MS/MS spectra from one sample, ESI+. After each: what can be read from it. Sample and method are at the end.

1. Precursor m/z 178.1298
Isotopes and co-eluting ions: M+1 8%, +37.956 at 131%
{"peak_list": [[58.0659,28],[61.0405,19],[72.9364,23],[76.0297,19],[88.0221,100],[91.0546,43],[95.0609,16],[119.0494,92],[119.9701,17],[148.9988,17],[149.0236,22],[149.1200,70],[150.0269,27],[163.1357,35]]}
Unassigned. Retention 8.0 min. CE 35.

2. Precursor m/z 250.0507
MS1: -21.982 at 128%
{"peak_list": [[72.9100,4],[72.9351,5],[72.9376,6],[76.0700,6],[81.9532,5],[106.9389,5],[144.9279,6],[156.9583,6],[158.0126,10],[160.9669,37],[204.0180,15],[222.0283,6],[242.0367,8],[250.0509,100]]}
The ion is C7H17KNO4S+. This ion alone may not settle the call. Retention 8.0 min. CE 35.

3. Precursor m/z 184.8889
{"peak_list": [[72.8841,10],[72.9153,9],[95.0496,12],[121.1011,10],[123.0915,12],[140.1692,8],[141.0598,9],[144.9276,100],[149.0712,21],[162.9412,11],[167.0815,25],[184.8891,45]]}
No confident match or formula. The spectrum may be mixed. Retention 8.0 min. CE 35.

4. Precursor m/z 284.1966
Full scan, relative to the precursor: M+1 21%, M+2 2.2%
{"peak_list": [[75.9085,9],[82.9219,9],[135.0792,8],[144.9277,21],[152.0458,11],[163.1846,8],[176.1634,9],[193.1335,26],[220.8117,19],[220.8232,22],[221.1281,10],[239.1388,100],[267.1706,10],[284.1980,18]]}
Ion formula probably C14H26N3O3+. Estimated probability 0.86. Retention 8.0 min. CE 35.
Peak formulas, by exact mass: 152.0458 C6H6N3O2+; 193.1335 C11H17N2O+ (loss of C3H9NO2); 221.1281 C12H17N2O2+ (loss of C2H9NO); 239.1388 C12H19N2O3+ (loss of C2H7N); 267.1706 C14H23N2O3+ (loss of NH3); 284.1980 C14H26N3O3+ (precursor)

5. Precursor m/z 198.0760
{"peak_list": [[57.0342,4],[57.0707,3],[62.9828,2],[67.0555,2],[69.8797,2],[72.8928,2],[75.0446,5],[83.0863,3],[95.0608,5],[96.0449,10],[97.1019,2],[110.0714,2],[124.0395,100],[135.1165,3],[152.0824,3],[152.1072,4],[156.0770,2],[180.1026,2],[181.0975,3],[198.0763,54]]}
Ion formula probably C9H12NO4+. Possibly formed in the source. Estimated probability 0.83. The spectrum may be mixed. Retention 8.1 min. CE 35.
Peak formulas, by exact mass: 57.0342 C3H5O+; 75.0446 C3H7O2+; 96.0449 C5H6NO+; 124.0395 C6H6NO2+ (loss of C3H6O2); 198.0763 C9H12NO4+ (precursor)

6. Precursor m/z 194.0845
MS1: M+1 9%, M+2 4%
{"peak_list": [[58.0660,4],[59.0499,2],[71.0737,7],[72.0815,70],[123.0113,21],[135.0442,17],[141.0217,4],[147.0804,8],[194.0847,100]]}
Ion formula probably C7H16NO3S+. Estimated probability 0.77. Retention 8.1 min. CE 35.
Peak formulas, by exact mass: 58.0660 C3H8N+; 72.0815 C4H10N+; 123.0113 C3H7O3S+ (loss of C4H9N); 194.0847 C7H16NO3S+ (precursor)

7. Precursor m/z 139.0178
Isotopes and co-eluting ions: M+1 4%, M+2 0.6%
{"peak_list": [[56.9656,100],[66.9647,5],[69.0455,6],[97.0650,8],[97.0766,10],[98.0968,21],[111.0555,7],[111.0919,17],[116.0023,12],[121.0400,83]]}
Probably not a sample metabolite as such: calcium adduct ion, CaC4H7N2O+. Estimated probability 0.92. Retention 8.1 min. CE 35.

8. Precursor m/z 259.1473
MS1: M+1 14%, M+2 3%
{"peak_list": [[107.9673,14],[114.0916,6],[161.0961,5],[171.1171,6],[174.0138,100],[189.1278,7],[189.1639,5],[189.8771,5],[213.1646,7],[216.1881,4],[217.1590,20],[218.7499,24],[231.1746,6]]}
Small ions: 171.1171 C13H15+, 114.0916 C6H12NO+. Retention 8.1 min. CE 35.

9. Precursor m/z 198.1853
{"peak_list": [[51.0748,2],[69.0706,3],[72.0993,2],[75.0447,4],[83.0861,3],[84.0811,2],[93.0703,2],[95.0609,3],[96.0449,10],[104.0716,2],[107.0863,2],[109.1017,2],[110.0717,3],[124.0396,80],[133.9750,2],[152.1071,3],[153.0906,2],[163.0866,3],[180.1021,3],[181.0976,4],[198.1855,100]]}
The ion is C12H24NO+. The spectrum may be mixed. Retention 8.1 min. CE 35.

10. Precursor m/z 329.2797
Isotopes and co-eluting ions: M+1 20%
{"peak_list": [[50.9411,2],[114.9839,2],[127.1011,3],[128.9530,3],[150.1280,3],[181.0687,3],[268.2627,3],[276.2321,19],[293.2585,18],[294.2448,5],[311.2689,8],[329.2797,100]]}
The ion is C18H37N2O3+. Retention 8.1 min. CE 35.

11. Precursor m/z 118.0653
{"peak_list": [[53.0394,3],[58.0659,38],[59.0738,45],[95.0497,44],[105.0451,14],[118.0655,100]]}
The ion is C8H8N+. The spectrum may be mixed. Retention 8.1 min. CE 35.

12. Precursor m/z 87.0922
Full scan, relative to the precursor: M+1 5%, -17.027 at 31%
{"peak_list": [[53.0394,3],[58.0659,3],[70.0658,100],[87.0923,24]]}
C4H11N2+; most likely C4H10N2 as [M+H]+. No structure assigned. Estimated probability 0.85. Retention 8.2 min. CE 35.
Structure candidates for C4H10N2 [M+H]+, most likely first: 11% 2-methylprop-1-ene-1,1-diamine, CC(C)=C(N)N; 4% 1-imino-2-methylpropan-2-amine, CC(C)(N)C=N; 4% but-3-ene-1,1-diamine, C=CCC(N)N; 4% 2-(methylideneamino)propan-2-amine, C=NC(C)(C)N; 3% pyrrolidin-3-amine, NC1CCNC1; 74% something else
Peak formulas, by exact mass: 70.0658 C4H8N+ (loss of NH3); 87.0923 C4H11N2+ (precursor)

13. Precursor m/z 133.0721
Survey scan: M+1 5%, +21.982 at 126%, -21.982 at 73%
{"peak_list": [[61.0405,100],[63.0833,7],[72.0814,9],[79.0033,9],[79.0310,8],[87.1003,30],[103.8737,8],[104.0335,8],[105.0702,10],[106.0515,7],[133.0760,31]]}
C3H9N4O2+; most likely C3H8N4O2 as [M+H]+. No structure assigned. A better scan would help confirm this. Estimated probability 0.81. Retention 8.2 min. CE 35.
Structure candidates for C3H8N4O2 [M+H]+, most likely first: 39% methylenediurea, NC(=O)NCNC(N)=O; 14% N-methyl-N-[[methyl(nitroso)amino]methyl]nitrous amide, CN(CN(C)N=O)N=O; 47% something else

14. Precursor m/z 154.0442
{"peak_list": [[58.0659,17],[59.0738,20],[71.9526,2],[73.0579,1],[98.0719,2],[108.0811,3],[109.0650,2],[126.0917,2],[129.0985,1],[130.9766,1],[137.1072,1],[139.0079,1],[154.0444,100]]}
Small ions: 109.0650 C7H9O+. Retention 8.4 min. CE 35.

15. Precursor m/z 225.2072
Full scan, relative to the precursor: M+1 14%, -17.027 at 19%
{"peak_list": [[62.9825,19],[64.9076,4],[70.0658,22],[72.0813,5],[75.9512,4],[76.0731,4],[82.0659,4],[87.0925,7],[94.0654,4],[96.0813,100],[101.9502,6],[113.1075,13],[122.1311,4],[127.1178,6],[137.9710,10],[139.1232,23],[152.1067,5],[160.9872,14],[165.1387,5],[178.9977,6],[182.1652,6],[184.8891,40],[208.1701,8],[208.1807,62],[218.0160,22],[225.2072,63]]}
C12H25N4+; most likely C12H24N4 as [M+H]+. No structure assigned. Estimated probability 0.87. Retention 8.4 min. CE 35.
Structure candidates for C12H24N4 [M+H]+, most likely first: 13% CC1CC2NC(C)NC3NC(C)CC(N1)C23; 10% 5,12-dimethyl-1,4,8,11-tetrazacyclotetradeca-4,11-diene, CC1=NCCNCCC(C)=NCCNCC1; 4% CC1CC2NC(C)CC3NC(C)CC(N1)N32; 73% something else
Peak formulas, by exact mass: 70.0658 C4H8N+; 72.0813 C4H10N+; 82.0659 C5H8N+; 87.0925 C4H11N2+; 94.0654 C6H8N+; 96.0813 C6H10N+; 113.1075 C6H13N2+; 139.1232 C8H15N2+ (loss of C4H10N2); 165.1387 C10H17N2+ (loss of C2H8N2); 182.1652 C10H20N3+ (loss of C2H5N); 208.1807 C12H22N3+ (loss of NH3); 225.2072 C12H25N4+ (precursor)

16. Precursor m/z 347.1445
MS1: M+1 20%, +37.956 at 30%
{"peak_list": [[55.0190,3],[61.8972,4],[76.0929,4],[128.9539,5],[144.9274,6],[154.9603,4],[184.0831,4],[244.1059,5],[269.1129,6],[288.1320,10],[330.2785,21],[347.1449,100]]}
Ion formula probably C14H23N2O8+. Retention 8.4 min. CE 35.

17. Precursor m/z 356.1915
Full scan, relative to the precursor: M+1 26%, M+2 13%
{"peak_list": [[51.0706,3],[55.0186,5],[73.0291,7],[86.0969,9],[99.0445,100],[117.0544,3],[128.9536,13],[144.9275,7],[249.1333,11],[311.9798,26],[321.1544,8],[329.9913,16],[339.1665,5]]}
C14H30NO9+; most likely C14H26O9 as [M+NH4]+. No structure assigned. Estimated probability 0.91. Retention 8.5 min. CE 35.
Structure candidates for C14H26O9 [M+NH4]+, most likely first: 30% O=C(O)CCOCCOCCOCCOCCOCCC(=O)O; 70% something else
Peak formulas, by exact mass: 55.0186 C3H3O+; 73.0291 C3H5O2+; 99.0445 C5H7O2+; 249.1333 C11H21O6+; 321.1544 C14H25O8+ (loss of H2O + NH3); 339.1665 C14H27O9+ (loss of NH3)

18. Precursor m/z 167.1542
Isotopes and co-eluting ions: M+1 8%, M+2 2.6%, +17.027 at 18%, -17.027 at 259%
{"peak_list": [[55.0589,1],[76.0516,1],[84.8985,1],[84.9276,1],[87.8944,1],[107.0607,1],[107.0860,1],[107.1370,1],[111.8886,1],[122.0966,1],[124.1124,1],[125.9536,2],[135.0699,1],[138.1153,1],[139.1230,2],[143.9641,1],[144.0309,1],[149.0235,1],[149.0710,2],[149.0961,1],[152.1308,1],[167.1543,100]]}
Ion formula probably C10H19N2+. Retention 8.5 min. CE 35.

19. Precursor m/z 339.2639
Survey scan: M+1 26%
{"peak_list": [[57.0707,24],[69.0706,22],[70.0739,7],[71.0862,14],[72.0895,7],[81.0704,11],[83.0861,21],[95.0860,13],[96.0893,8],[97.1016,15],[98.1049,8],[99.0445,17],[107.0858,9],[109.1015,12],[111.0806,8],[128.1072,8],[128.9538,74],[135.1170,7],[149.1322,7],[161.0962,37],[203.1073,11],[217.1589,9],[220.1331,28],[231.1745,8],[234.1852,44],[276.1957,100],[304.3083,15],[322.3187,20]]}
Small ions: 135.1170 C10H15+, 128.1072 C7H14NO+, 111.0806 C7H11O+, 109.1015 C8H13+, 107.0858 C8H11+, 99.0445 C5H7O2+, 97.1016 C7H13+, 95.0860 C7H11+, 83.0861 C6H11+, 81.0704 C6H9+, 71.0862 C5H11+. Retention 8.6 min. CE 35.

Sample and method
MS platform: Q Exactive
Run details: run type: blank; method: HILIC positive mode DDA
Project: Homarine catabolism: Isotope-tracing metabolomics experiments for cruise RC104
